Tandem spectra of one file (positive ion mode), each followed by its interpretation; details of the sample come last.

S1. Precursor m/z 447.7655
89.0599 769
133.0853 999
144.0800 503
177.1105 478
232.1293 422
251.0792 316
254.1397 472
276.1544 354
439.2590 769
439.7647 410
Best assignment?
Small ions: 144.0800 C10H10N+, 89.0599 C4H9O2+. Possible markers: 89.0599 (polyethylene glycol unit). Observed at 3.3 min.

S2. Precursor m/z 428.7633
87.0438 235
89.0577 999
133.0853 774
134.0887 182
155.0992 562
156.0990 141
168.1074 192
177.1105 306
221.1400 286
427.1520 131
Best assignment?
Small ions: 87.0438 C4H7O2+. Observed at 3.3 min.

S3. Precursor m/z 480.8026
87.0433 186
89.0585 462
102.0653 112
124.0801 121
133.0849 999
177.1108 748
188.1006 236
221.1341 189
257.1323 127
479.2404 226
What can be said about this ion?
Small ions: 102.0653 C3H8N3O+, 89.0585 C4H9O2+, 87.0433 C4H7O2+. Possible markers: 89.0585 (polyethylene glycol unit). Observed at 3.4 min.

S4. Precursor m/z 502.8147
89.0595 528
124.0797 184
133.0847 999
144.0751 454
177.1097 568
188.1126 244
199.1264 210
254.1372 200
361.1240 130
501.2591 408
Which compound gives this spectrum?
Small ions: 89.0595 C4H9O2+. Possible markers: 89.0595 (polyethylene glycol unit). Observed at 3.4 min.

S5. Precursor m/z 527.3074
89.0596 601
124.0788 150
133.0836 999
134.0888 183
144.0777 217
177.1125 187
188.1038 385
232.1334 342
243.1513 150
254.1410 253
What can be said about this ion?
Best ion formula, uncertain: C24H47O12+. This scan alone may not settle the call. Some main peaks are unassigned, so the spectrum may be mixed. Observed at 3.5 min.

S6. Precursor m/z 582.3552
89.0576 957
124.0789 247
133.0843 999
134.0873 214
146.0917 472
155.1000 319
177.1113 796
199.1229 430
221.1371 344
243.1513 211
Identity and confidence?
Small ions: 146.0917 C5H12N3O2+. Observed at 3.6 min.

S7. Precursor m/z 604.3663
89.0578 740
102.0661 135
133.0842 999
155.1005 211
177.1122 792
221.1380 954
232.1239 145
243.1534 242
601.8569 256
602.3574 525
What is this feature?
Best ion formula, uncertain: C30H54NO11+. This scan alone may not settle the call. Some main peaks are unassigned, so the spectrum may be mixed. Observed at 3.6 min.

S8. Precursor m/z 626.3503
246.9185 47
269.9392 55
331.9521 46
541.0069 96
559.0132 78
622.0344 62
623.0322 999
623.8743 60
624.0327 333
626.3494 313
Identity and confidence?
Best ion formula, uncertain: C30H53NNaO11+. This ion alone may not settle the call. Some main peaks are unassigned, so the spectrum may be mixed. Observed at 3.6 min.

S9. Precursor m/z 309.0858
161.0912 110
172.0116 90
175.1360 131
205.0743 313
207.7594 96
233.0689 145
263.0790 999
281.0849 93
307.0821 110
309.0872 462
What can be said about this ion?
Best ion formula, uncertain: C17H13N2O4+. This scan alone may not settle the call. Observed at 3.6 min.

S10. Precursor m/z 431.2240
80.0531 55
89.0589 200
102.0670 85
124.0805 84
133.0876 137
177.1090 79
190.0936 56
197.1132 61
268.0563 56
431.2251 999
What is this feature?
Best ion formula, uncertain: C19H36NaO9+. This ion alone may not settle the call. Observed at 3.7 min.

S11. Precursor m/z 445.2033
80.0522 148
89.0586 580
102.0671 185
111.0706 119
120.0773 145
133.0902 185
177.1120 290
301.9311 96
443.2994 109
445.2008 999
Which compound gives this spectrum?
Small ions: 89.0586 C4H9O2+. Possible markers: 89.0586 (polyethylene glycol unit). Observed at 3.7 min.

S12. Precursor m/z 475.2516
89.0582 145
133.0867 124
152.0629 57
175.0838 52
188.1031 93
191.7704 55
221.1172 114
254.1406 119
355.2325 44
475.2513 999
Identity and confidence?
Best ion formula, uncertain: C21H40NaO10+. This ion alone may not settle the call. Observed at 3.7 min.

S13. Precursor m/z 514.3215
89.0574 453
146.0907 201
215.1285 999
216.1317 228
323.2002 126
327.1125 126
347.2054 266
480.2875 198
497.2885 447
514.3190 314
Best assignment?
Best ion formula, uncertain: C23H48NO11+. This scan alone may not settle the call. Observed at 3.8 min.

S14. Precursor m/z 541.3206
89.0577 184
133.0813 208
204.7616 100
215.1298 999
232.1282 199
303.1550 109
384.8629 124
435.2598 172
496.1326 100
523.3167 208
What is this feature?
Ion formula C25H49O12+; adduct and structure open. This scan alone may not settle the call. Observed at 3.8 min.

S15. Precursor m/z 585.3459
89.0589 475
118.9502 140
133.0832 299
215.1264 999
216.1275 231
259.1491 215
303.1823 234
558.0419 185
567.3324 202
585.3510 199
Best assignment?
Best ion formula, uncertain: C27H53O13+. This scan alone may not settle the call. Observed at 3.9 min.

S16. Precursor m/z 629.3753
207.0339 114
215.1262 999 C11H19O4+
243.0653 124 C14H11O4+
259.1508 117
283.1733 150 C12H27O7+
303.1813 204 C15H27O6+
309.1807 120
468.2484 124
611.3594 194 C29H55O13+
629.3699 137 precursor
What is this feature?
Likely formula C29H56O14 ([M+H]+, ion C29H57O14+). This scan alone may not settle the call. Observed at 3.9 min.
Possible structures for C29H56O14 [M+H]+ (probability): C#CCOCCOCCOCCOCCOCCOCCOCCOCCOCCOCCOCCOCCOCCO (0.35); other (0.65)

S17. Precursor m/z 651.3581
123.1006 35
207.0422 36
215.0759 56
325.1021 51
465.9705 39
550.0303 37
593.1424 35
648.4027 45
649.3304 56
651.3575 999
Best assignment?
Best ion formula, uncertain: C29H56NaO14+. This ion alone may not settle the call. Observed at 3.9 min.

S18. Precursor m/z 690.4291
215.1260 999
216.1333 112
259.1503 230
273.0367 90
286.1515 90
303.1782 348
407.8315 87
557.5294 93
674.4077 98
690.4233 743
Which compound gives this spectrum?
Ion formula C31H64NO15+; adduct and structure open. This scan alone may not settle the call. Observed at 4.0 min.

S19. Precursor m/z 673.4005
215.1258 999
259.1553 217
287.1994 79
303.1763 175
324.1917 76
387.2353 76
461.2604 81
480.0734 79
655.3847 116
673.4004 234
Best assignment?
Best ion formula, uncertain: C31H61O15+. This scan alone may not settle the call. Observed at 4.0 min.

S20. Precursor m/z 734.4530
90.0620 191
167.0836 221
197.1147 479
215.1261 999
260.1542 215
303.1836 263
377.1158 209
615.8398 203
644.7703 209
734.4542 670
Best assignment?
Ion formula C33H68NO16+; adduct and structure open. This scan alone may not settle the call. Observed at 4.0 min.

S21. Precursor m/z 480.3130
123.0437 83 C7H7O2+
184.9498 61
252.8712 85
289.1246 65
382.3479 999 C27H44N+
383.3495 135
427.2863 85 C24H43O4S+
465.6877 67
477.2649 67
480.3148 135 precursor
Annotation?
Best ion formula, uncertain: C27H46NO4S+. This ion alone may not settle the call. Observed at 4.0 min.

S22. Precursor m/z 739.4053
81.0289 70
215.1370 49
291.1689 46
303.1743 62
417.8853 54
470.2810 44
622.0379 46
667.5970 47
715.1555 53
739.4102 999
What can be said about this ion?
Best ion formula, uncertain: C33H64NaO16+. This ion alone may not settle the call. Observed at 4.0 min.

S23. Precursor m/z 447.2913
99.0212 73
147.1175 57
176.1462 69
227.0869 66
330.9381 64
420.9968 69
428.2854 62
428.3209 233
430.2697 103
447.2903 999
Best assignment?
Best ion formula, uncertain: C21H44NaO8+. This ion alone may not settle the call. Observed at 4.0 min.

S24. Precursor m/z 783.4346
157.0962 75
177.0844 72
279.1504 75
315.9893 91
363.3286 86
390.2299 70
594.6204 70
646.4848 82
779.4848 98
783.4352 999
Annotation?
Ion formula C35H68NaO17+; adduct and structure open. This ion alone may not settle the call. Observed at 4.0 min.

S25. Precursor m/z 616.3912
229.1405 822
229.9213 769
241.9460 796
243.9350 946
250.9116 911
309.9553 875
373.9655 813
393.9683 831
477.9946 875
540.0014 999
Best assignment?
Best ion formula, uncertain: C28H58NO13+. This scan alone may not settle the call. Some main peaks are unassigned, so the spectrum may be mixed. Observed at 4.1 min.

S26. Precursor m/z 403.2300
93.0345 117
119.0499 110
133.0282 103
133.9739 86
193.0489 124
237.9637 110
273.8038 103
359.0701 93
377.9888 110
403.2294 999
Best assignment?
Best ion formula, uncertain: C24H35O3S+. This scan alone may not settle the call. Observed at 4.2 min.

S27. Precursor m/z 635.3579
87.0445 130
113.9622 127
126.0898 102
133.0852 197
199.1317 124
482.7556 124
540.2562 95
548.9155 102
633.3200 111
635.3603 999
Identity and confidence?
Best ion formula, uncertain: C29H56NaO13+. This ion alone may not settle the call. Observed at 4.2 min.

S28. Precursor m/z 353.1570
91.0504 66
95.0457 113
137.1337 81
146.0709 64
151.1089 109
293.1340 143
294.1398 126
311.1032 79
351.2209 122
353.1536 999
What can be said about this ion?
Precursor loses C2H4O2 to 293.1340. Observed at 4.2 min.

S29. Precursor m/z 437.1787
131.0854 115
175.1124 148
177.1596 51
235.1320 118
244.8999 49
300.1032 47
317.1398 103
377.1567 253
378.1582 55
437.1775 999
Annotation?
Best ion formula, uncertain: C20H30NaO9+. Observed at 4.2 min.

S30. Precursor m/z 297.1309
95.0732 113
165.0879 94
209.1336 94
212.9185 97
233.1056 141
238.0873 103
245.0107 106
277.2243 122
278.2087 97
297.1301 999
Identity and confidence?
Best ion formula, uncertain: C13H22NaO6+. This scan alone may not settle the call. Observed at 4.3 min.

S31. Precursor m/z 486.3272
143.1063 999 C8H15O2+
216.0085 70
301.1493 91 C11H25O9+
359.1581 75
448.0609 94
465.1579 75
465.6559 78
469.2966 177
484.3160 81
486.3285 250 precursor
Best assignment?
Best ion formula, uncertain: C22H48NO10+. This ion alone may not settle the call. Observed at 4.3 min.

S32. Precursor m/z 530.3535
89.0589 134 C4H9O2+
143.1060 999 C8H15O2+
144.1103 162
159.1165 79 C12H15+
199.1297 76
229.0667 69
269.1194 76
513.3262 234 C24H49O11+
514.3412 102
530.3608 331
What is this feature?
Best ion formula, uncertain: C24H52NO11+. Observed at 4.3 min.

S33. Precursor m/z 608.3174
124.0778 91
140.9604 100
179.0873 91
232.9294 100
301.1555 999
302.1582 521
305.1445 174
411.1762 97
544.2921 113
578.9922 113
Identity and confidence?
Best ion formula, uncertain: C33H43N4O7+. The selected precursor is its M+1 isotope peak. Observed at 4.3 min.

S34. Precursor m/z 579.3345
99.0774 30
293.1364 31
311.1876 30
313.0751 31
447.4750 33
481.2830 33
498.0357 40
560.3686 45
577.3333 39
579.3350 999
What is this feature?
Best ion formula, uncertain: C26H52NaO12+. This ion alone may not settle the call. Observed at 4.3 min.

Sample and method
Species: Homo sapiens
Instrument: maXis impact HD
Sample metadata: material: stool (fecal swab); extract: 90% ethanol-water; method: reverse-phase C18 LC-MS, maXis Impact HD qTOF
Title: American Gut Phase 1 - Metabolomics
Accession: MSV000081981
